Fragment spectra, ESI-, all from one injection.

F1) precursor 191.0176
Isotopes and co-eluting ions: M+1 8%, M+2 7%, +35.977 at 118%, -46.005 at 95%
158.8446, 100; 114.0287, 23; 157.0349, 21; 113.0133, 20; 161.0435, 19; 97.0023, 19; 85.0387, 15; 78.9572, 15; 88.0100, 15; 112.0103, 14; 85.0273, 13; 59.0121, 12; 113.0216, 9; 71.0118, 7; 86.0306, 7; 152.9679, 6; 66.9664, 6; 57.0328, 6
Ion formula C6H7O7-; adduct and structure open. This scan alone may not settle the call. Some main peaks are unassigned, so the spectrum may be mixed. Retention time: 7.0 min. Collision energy 35.

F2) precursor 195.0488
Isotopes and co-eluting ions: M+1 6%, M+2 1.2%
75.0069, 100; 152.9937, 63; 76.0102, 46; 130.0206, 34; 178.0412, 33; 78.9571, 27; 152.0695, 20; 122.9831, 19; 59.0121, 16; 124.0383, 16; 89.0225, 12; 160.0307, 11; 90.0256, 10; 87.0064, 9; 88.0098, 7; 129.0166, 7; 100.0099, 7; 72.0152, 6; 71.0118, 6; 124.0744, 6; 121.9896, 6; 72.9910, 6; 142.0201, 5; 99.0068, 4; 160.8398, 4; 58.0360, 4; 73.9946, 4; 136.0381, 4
Ion formula C6H11O7-; adduct and structure open. This scan alone may not settle the call. Some main peaks are unassigned, so the spectrum may be mixed. Retention time: 7.2 min. Collision energy 35.

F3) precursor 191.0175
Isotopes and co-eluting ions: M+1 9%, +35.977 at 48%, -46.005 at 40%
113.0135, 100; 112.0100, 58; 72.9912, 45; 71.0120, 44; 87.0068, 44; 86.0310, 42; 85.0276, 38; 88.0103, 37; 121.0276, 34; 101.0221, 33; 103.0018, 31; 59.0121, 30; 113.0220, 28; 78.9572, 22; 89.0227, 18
Tentative composition C6H7O7-. Some main peaks are unassigned, so the spectrum may be mixed. Retention time: 7.4 min. Collision energy 35.

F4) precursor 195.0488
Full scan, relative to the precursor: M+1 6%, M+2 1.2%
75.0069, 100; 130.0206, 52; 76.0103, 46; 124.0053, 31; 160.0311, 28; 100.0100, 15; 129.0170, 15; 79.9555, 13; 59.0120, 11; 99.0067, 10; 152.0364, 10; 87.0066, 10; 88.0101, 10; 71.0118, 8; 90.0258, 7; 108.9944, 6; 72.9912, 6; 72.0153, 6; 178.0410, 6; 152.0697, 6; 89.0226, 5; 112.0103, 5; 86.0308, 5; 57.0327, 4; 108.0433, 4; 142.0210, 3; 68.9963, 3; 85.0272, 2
Ion formula C6H11O7-; adduct and structure open. Some main peaks are unassigned, so the spectrum may be mixed. Retention time: 7.6 min. Collision energy 35.

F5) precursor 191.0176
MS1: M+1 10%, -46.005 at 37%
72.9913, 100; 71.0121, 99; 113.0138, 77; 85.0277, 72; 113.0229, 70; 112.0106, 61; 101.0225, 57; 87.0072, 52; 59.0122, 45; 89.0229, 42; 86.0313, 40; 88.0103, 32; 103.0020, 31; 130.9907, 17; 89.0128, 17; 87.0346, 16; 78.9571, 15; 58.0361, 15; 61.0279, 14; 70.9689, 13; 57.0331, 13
Tentative composition C6H7O7-. Some main peaks are unassigned, so the spectrum may be mixed. Retention time: 7.8 min. Collision energy 35.

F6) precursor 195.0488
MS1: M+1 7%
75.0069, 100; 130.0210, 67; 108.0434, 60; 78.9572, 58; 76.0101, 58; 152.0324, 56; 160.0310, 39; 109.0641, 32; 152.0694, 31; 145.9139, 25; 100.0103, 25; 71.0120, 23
Ion formula C6H11O7-; adduct and structure open. This scan alone may not settle the call. Some main peaks are unassigned, so the spectrum may be mixed. Retention time: 8.0 min. Collision energy 35.

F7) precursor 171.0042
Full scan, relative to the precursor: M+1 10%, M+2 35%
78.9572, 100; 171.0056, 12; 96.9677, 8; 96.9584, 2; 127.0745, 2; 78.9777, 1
C3H8O6P-; most likely C3H9O6P as [M-H]-. No structure assigned. Some main peaks are unassigned, so the spectrum may be mixed. Retention time: 8.1 min. Collision energy 35.

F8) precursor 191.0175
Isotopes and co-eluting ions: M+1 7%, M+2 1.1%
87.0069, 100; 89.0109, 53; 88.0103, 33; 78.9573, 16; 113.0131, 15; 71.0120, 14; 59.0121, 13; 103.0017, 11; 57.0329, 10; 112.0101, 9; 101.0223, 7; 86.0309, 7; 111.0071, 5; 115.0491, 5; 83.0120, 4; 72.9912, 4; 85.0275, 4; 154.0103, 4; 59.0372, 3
C6H7O7-; most likely C6H8O7 as [M-H]-. No structure assigned. Some main peaks are unassigned, so the spectrum may be mixed. Retention time: 8.2 min. Collision energy 35.

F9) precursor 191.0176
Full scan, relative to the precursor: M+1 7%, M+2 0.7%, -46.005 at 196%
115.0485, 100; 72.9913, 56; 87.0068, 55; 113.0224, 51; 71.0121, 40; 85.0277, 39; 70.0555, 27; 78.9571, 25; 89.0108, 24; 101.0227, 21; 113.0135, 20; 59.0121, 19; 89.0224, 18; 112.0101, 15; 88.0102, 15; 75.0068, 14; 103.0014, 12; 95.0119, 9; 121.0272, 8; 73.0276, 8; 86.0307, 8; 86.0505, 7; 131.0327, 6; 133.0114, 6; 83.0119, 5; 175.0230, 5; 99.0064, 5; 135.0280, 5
Tentative composition C6H7O7-. Some main peaks are unassigned, so the spectrum may be mixed. Retention time: 8.7 min. Collision energy 35.

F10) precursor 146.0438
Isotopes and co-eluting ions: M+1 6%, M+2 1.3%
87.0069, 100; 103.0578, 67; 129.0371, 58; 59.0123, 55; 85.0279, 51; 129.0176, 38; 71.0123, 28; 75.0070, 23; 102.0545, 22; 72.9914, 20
Precursor loses NH3 to 129.0176, CO2 to 102.0545, C2H5NO2 to 71.0123. No confident formula. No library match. Retention time: 10.0 min. Collision energy 35.

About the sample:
Sample origin: Mus musculus
MS platform: Thermo Q Exactive Orbitrap
This injection: material: fetal brain; time: embryonic day 10; genotype: wild type dam; health: normal pregnancy (euglycemic); treatment: 13C-glucose infusion of dam for 3 hours
Study: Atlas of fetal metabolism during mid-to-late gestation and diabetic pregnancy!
